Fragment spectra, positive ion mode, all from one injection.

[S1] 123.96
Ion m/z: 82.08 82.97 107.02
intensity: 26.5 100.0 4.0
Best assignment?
Reads as inorganic or metal-containing ion. (p = 0.65). tR 1820 s.

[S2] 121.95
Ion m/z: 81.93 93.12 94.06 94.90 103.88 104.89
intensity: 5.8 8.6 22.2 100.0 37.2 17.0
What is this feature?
Reads as inorganic or metal-containing ion. (p = 0.65). tR 2040 s.

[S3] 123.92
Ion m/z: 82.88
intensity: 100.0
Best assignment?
Reads as inorganic or metal-containing ion. (p = 0.65). tR 1850 s.

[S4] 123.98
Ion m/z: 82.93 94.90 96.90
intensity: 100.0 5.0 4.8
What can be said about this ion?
Reads as inorganic or metal-containing ion. (p = 0.65). tR 1790 s.

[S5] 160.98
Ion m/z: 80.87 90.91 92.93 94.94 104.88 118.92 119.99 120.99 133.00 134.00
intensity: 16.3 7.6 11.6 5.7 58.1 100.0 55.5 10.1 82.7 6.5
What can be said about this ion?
Reads as inorganic or metal-containing ion. (p = 0.65). tR 1702 s.

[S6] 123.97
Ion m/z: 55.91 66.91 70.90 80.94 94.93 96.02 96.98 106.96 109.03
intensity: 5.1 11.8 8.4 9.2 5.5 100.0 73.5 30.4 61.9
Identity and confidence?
Reads as inorganic or metal-containing ion. (p = 0.65). tR 1639 s.

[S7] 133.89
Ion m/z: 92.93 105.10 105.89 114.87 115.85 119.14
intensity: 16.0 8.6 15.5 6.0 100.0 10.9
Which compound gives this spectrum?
Reads as inorganic or metal-containing ion. (p = 0.65). tR 2172 s.

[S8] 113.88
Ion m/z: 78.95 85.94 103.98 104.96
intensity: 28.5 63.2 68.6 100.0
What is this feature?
Reads as inorganic or metal-containing ion. (p = 0.65). tR 2179 s.

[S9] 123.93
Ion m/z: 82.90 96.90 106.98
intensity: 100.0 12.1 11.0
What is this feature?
Reads as inorganic or metal-containing ion. (p = 0.65). tR 2001 s.

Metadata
Organism or sample type: Echinacea purpurea
Instrument: LTQ XL
Material: cone extract
Study: Analysis of botanicals and botanical supplements by LC-MS/MS-based molecular networking: approaches for annotating plant metabolites and authentication
